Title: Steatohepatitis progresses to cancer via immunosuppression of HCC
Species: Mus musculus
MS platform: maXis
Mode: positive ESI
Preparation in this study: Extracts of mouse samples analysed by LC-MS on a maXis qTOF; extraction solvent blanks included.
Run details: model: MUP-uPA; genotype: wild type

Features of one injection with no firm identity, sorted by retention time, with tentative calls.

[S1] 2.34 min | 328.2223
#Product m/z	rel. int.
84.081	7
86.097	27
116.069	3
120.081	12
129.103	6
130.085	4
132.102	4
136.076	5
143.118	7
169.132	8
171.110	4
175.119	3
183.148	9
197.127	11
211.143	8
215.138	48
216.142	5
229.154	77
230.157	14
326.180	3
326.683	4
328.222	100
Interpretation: Tentatively Ile-Pro-Val, CCC(C)C(N)C(=O)N1CCCC1C(=O)NC(C(=O)O)C(C)C or a related isomer (C16H29N3O4, [M+H]+).
Fragment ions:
  328.222 C16H30N3O4+ precursor
  229.154 C11H21N2O3+ (loss of C5H9NO)
  215.138 C10H19N2O3+
  211.143 C11H19N2O2+
  197.127 C10H17N2O2+
  183.148 C10H19N2O+
  169.132 C9H17N2O+
  143.118 C7H15N2O+
  136.076 C8H10NO+
  132.102 C6H14NO2+
  130.085 C6H12NO2+
  129.103 C6H13N2O+
  120.081 C8H10N+
  116.069 C5H10NO2+
  86.097 C5H12N+
  84.081 C5H10N+
Ranked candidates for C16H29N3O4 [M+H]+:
  CCC(C)C(NC(=O)C1CCCN1C(=O)C(N)C(C)C)C(=O)O (24%)
  Diprotin B, CC(C)CC(NC(=O)C1CCCN1C(=O)C(N)C(C)C)C(=O)O (17%)
  Ile-Pro-Val, CCC(C)C(N)C(=O)N1CCCC1C(=O)NC(C(=O)O)C(C)C (7%)
  not listed (52%)

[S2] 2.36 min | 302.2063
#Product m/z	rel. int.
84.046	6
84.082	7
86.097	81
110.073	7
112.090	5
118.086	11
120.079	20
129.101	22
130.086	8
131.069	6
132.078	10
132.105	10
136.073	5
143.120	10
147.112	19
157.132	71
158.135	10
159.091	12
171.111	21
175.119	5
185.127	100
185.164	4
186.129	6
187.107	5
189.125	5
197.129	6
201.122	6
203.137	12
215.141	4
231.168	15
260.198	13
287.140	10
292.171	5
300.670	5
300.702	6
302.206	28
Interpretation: Ion C14H28N3O4+, likely [M+H]+ of C14H27N3O4; structure open.
Fragment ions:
  302.206 C14H28N3O4+ precursor
  231.168 C11H23N2O3+ (loss of C3H5NO)
  203.137 C9H19N2O3+ (loss of C5H9NO)
  201.122 C9H17N2O3+
  197.129 C10H17N2O2+
  187.107 C8H15N2O3+
  185.164 C10H21N2O+
  185.127 C9H17N2O2+
  171.111 C8H15N2O2+
  159.091 C10H11N2+
  157.132 C8H17N2O+
  147.112 C6H15N2O2+
  131.069 C6H11O3+
  130.086 C6H12NO2+
  129.101 C6H13N2O+
  120.079 C8H10N+
  118.086 C5H12NO2+
  86.097 C5H12N+
Ranked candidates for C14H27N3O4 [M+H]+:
  Ala-Ile-Val, CCC(C)C(NC(=O)C(C)N)C(=O)NC(C(=O)O)C(C)C (6%)
  Ala-Leu-Val, CC(C)CC(NC(=O)C(C)N)C(=O)NC(C(=O)O)C(C)C (4%)
  not listed (90%)

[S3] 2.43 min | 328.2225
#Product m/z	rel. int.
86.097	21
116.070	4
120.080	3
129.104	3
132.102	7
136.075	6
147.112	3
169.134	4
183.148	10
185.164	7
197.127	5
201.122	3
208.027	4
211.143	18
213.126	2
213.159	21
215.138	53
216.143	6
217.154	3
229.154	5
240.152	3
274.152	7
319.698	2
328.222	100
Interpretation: Tentatively Ile-Pro-Val, CCC(C)C(N)C(=O)N1CCCC1C(=O)NC(C(=O)O)C(C)C or a related isomer (C16H29N3O4, [M+H]+).
Fragment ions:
  328.222 C16H30N3O4+ precursor
  229.154 C11H21N2O3+ (loss of C5H9NO)
  217.154 C10H21N2O3+
  215.138 C10H19N2O3+
  213.159 C11H21N2O2+
  213.126 C15H17O+
  211.143 C11H19N2O2+
  201.122 C9H17N2O3+
  197.127 C10H17N2O2+
  185.164 C10H21N2O+
  183.148 C10H19N2O+
  169.134 C9H17N2O+
  147.112 C6H15N2O2+
  136.075 C8H10NO+
  132.102 C6H14NO2+
  120.080 C8H10N+
  116.070 C5H10NO2+
  86.097 C5H12N+
Ranked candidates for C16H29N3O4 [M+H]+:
  Ile-Pro-Val, CCC(C)C(N)C(=O)N1CCCC1C(=O)NC(C(=O)O)C(C)C (14%)
  Leu-Pro-Val, CC(C)CC(N)C(=O)N1CCCC1C(=O)NC(C(=O)O)C(C)C (6%)
  Leu-Val-Pro, CC(C)CC(N)C(=O)NC(C(=O)N1CCCC1C(=O)O)C(C)C (3%)
  not listed (77%)

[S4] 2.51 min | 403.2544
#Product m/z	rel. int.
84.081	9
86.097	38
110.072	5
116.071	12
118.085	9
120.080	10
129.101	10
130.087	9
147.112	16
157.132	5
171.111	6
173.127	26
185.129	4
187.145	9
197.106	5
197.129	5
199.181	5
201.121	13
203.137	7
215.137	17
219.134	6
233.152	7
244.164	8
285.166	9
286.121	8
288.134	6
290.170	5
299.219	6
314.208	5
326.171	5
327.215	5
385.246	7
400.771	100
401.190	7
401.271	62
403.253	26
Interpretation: Best ion formula, uncertain: C18H35N4O6+. A better scan would help confirm this.

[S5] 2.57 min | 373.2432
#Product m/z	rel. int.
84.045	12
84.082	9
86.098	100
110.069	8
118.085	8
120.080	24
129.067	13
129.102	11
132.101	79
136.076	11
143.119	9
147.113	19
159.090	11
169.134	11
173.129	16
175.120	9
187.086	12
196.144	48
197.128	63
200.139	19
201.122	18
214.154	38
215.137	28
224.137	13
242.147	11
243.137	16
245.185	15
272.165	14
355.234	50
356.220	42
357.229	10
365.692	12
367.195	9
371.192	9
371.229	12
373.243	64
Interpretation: Tentatively Gln-Leu-Ile, CCC(C)C(NC(=O)C(CC(C)C)NC(=O)C(N)CCC(N)=O)C(=O)O or a related isomer (C17H32N4O5, [M+H]+).
Fragment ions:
  373.243 C17H33N4O5+ precursor
  355.234 C17H31N4O4+ (loss of H2O)
  245.185 C12H25N2O3+
  242.147 C11H20N3O3+
  224.137 C11H18N3O2+
  215.137 C10H19N2O3+
  214.154 C10H20N3O2+
  201.122 C9H17N2O3+
  200.139 C9H18N3O2+
  197.128 C10H17N2O2+
  196.144 C10H18N3O+
  187.086 C11H11N2O+
  173.129 C8H17N2O2+
  169.134 C9H17N2O+
  159.090 C10H11N2+
  147.113 C6H15N2O2+
  136.076 C8H10NO+
  132.101 C6H14NO2+
  129.102 C6H13N2O+
  129.067 C5H9N2O2+
  120.080 C8H10N+
  118.085 C5H12NO2+
  86.098 C5H12N+
  84.045 C4H6NO+
Ranked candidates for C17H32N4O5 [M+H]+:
  Gln-Leu-Leu, CC(C)CC(NC(=O)C(CC(C)C)NC(=O)C(N)CCC(N)=O)C(=O)O (6%)
  Gln-Ile-Leu, CCC(C)C(NC(=O)C(N)CCC(N)=O)C(=O)NC(CC(C)C)C(=O)O (4%)
  Gln-Leu-Ile, CCC(C)C(NC(=O)C(CC(C)C)NC(=O)C(N)CCC(N)=O)C(=O)O (3%)
  not listed (87%)

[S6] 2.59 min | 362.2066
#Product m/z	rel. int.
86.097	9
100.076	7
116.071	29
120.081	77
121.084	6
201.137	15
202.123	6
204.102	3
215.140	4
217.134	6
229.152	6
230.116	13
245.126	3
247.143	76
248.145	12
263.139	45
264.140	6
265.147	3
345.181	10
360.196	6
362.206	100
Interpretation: Tentatively Val-Phe-Pro, CC(C)C(N)C(=O)NC(Cc1ccccc1)C(=O)N1CCCC1C(=O)O or a related isomer (C19H27N3O4, [M+H]+). Likely class: Carboxylic acids and derivatives.
Fragment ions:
  362.206 C19H28N3O4+ precursor
  345.181 C19H25N2O4+ (loss of NH3)
  263.139 C14H19N2O3+ (loss of C5H9NO)
  247.143 C14H19N2O2+
  245.126 C14H17N2O2+
  230.116 C14H16NO2+
  229.152 C11H21N2O3+
  217.134 C13H17N2O+
  215.140 C10H19N2O3+
  204.102 C12H14NO2+
  202.123 C13H16NO+
  201.137 C13H17N2+
  120.081 C8H10N+
  116.071 C5H10NO2+
  100.076 C5H10NO+
  86.097 C5H12N+

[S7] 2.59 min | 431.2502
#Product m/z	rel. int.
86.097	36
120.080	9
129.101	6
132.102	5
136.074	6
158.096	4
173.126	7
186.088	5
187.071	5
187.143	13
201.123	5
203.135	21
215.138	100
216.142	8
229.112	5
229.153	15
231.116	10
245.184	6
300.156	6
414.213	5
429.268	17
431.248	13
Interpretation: Best ion formula, uncertain: C19H35N4O7+.
Fragment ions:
  431.248 C19H35N4O7+ precursor
  245.184 C12H25N2O3+
  229.153 C11H21N2O3+
  229.112 C5H17N4O6+
  215.138 C10H19N2O3+
  201.123 C9H17N2O3+
  187.143 C9H19N2O2+
  187.071 C7H11N2O4+
  186.088 C7H12N3O3+
  173.126 C8H17N2O2+
  158.096 C11H12N+
  132.102 C6H14NO2+
  129.101 C6H13N2O+
  120.080 C8H10N+
  86.097 C5H12N+

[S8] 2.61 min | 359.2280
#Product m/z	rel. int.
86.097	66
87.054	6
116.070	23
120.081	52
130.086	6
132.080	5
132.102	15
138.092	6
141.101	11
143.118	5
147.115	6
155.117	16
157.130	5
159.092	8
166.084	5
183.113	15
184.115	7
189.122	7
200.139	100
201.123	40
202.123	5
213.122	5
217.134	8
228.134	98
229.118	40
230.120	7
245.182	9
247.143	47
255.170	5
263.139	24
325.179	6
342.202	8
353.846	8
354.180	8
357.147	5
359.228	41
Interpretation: Tentatively Asn-Leu-Ile, CCC(C)C(NC(=O)C(CC(C)C)NC(=O)C(N)CC(N)=O)C(=O)O or a related isomer (C16H30N4O5, [M+H]+). Likely class: Polypeptides.
Fragment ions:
  359.228 C16H31N4O5+ precursor
  342.202 C16H28N3O5+ (loss of NH3)
  263.139 C14H19N2O3+ (loss of C2H12N2O2)
  255.170 C13H23N2O3+
  247.143 C14H19N2O2+
  229.118 C10H17N2O4+
  228.134 C10H18N3O3+
  217.134 C13H17N2O+
  213.122 C10H17N2O3+
  202.123 C13H16NO+
  201.123 C9H17N2O3+
  200.139 C9H18N3O2+
  189.122 C8H17N2O3+
  183.113 C9H15N2O2+
  159.092 C10H11N2+
  155.117 C8H15N2O+
  143.118 C7H15N2O+
  141.101 C7H13N2O+
  138.092 C8H12NO+
  132.102 C6H14NO2+
  132.080 C9H10N+
  130.086 C6H12NO2+
  120.081 C8H10N+
  116.070 C5H10NO2+
  87.054 C3H7N2O+
  86.097 C5H12N+

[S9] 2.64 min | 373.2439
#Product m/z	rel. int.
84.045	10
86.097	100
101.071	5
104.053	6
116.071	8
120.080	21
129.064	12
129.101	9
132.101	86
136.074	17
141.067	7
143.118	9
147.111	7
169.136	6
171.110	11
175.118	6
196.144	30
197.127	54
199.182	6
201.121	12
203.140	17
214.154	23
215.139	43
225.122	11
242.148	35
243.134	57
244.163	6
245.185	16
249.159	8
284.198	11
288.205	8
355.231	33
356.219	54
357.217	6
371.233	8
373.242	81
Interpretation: Tentatively Gln-Leu-Ile, CCC(C)C(NC(=O)C(CC(C)C)NC(=O)C(N)CCC(N)=O)C(=O)O or a related isomer (C17H32N4O5, [M+H]+).
Fragment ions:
  373.242 C17H33N4O5+ precursor
  356.219 C17H30N3O5+ (loss of NH3)
  355.231 C17H31N4O4+ (loss of H2O)
  249.159 C14H21N2O2+
  245.185 C12H25N2O3+
  244.163 C11H22N3O3+
  243.134 C11H19N2O4+
  242.148 C11H20N3O3+
  225.122 C11H17N2O3+
  215.139 C10H19N2O3+
  214.154 C10H20N3O2+
  203.140 C9H19N2O3+
  201.121 C9H17N2O3+
  197.127 C10H17N2O2+
  196.144 C10H18N3O+
  175.118 C6H15N4O2+
  143.118 C7H15N2O+
  132.101 C6H14NO2+
  129.101 C6H13N2O+
  129.064 C5H9N2O2+
  120.080 C8H10N+
  116.071 C5H10NO2+
  101.071 C4H9N2O+
  86.097 C5H12N+
  84.045 C4H6NO+
Ranked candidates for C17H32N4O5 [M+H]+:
  Gln-Leu-Leu, CC(C)CC(NC(=O)C(CC(C)C)NC(=O)C(N)CCC(N)=O)C(=O)O (6%)
  Gln-Ile-Leu, CCC(C)C(NC(=O)C(N)CCC(N)=O)C(=O)NC(CC(C)C)C(=O)O (4%)
  Gln-Leu-Ile, CCC(C)C(NC(=O)C(CC(C)C)NC(=O)C(N)CCC(N)=O)C(=O)O (3%)
  not listed (87%)

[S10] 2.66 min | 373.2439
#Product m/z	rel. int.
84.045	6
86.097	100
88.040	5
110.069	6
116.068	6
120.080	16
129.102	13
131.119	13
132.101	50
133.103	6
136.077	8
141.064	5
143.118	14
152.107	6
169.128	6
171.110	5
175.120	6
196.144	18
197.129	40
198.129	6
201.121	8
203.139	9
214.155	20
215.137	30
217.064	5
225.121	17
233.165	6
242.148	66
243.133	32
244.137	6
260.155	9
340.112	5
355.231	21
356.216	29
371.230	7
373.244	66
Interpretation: Tentatively Gln-Leu-Ile, CCC(C)C(NC(=O)C(CC(C)C)NC(=O)C(N)CCC(N)=O)C(=O)O or a related isomer (C17H32N4O5, [M+H]+).
Fragment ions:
  373.244 C17H33N4O5+ precursor
  356.216 C17H30N3O5+ (loss of NH3)
  355.231 C17H31N4O4+ (loss of H2O)
  243.133 C11H19N2O4+
  242.148 C11H20N3O3+
  233.165 C14H21N2O+
  225.121 C11H17N2O3+
  215.137 C10H19N2O3+
  203.139 C9H19N2O3+
  201.121 C9H17N2O3+
  197.129 C10H17N2O2+
  196.144 C10H18N3O+
  152.107 C9H14NO+
  143.118 C7H15N2O+
  136.077 C8H10NO+
  132.101 C6H14NO2+
  129.102 C6H13N2O+
  120.080 C8H10N+
  88.040 C3H6NO2+
  86.097 C5H12N+
  84.045 C4H6NO+

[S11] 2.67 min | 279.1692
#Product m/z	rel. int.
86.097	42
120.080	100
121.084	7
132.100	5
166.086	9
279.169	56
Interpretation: Tentatively H-Phe-Leu-OH, CC(C)CC(NC(=O)C(N)Cc1ccccc1)C(=O)O or a related isomer (C15H22N2O3, [M+H]+).
Fragment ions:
  279.169 C15H23N2O3+ precursor
  166.086 C9H12NO2+
  120.080 C8H10N+
  86.097 C5H12N+

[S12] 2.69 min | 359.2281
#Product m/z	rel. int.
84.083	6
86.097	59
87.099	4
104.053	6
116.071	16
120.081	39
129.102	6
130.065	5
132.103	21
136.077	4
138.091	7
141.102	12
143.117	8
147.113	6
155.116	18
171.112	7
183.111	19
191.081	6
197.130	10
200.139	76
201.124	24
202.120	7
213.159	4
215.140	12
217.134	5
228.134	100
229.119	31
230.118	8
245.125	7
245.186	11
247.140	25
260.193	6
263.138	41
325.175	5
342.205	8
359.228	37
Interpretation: Ion C16H31N4O5+, likely [M+H]+ of C16H30N4O5; structure open.
Fragment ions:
  359.228 C16H31N4O5+ precursor
  263.138 C14H19N2O3+ (loss of C2H12N2O2)
  247.140 C9H19N4O4+
  245.186 C12H25N2O3+
  230.118 C14H16NO2+
  229.119 C10H17N2O4+
  228.134 C10H18N3O3+
  217.134 C13H17N2O+
  213.159 C11H21N2O2+
  202.120 C13H16NO+
  201.124 C9H17N2O3+
  200.139 C9H18N3O2+
  191.081 C10H11N2O2+
  183.111 C9H15N2O2+
  171.112 C8H15N2O2+
  155.116 C8H15N2O+
  147.113 C6H15N2O2+
  143.117 C7H15N2O+
  141.102 C7H13N2O+
  138.091 C8H12NO+
  132.103 C6H14NO2+
  130.065 C9H8N+
  129.102 C6H13N2O+
  120.081 C8H10N+
  116.071 C5H10NO2+
  86.097 C5H12N+

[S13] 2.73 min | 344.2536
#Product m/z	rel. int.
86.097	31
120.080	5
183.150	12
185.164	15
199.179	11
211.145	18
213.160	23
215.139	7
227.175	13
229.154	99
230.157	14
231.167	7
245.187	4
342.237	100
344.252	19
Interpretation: Ion C17H34N3O4+, likely [M+H]+ of C17H33N3O4; structure open.
Fragment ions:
  344.252 C17H34N3O4+ precursor
  245.187 C12H25N2O3+ (loss of C5H9NO)
  229.154 C11H21N2O3+
  227.175 C12H23N2O2+
  215.139 C10H19N2O3+
  213.160 C11H21N2O2+
  199.179 C11H23N2O+
  185.164 C10H21N2O+
  183.150 C10H19N2O+
  120.080 C8H10N+
  86.097 C5H12N+

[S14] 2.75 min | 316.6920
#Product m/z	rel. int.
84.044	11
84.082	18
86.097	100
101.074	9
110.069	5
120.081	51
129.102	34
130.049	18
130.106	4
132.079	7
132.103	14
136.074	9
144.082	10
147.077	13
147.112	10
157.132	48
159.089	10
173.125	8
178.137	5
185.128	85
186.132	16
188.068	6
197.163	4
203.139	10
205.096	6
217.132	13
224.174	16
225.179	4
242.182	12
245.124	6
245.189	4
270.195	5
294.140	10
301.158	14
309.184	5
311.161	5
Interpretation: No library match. Formula: undetermined. Small ions: 86.097 C5H12N+, 84.082 C5H10N+, 84.044 C4H6NO+.

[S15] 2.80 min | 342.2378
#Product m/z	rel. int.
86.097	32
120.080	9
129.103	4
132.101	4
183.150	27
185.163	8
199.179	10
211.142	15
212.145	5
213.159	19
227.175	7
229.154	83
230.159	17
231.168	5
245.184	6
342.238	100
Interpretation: Tentatively diprotin A, CCC(C)C(N)C(=O)N1CCCC1C(=O)NC(C(=O)O)C(C)CC or a related isomer (C17H31N3O4, [M+H]+).
Fragment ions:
  342.238 C17H32N3O4+ precursor
  245.184 C12H25N2O3+ (loss of C5H7NO)
  231.168 C11H23N2O3+
  229.154 C11H21N2O3+
  227.175 C12H23N2O2+
  213.159 C11H21N2O2+
  211.142 C11H19N2O2+
  199.179 C11H23N2O+
  185.163 C10H21N2O+
  183.150 C10H19N2O+
  132.101 C6H14NO2+
  129.103 C6H13N2O+
  120.080 C8H10N+
  86.097 C5H12N+
Ranked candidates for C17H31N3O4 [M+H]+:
  diprotin A, CCC(C)C(N)C(=O)N1CCCC1C(=O)NC(C(=O)O)C(C)CC (16%)
  not listed (84%)

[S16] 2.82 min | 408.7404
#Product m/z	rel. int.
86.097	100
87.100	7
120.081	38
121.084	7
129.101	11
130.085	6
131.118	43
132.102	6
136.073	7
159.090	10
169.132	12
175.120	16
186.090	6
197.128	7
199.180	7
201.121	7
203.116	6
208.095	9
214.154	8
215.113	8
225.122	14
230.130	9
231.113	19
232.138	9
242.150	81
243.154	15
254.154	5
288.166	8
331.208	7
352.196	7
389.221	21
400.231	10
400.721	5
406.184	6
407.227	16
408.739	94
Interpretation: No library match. Formula: undetermined. Small ions: 120.081 C8H10N+, 86.097 C5H12N+.
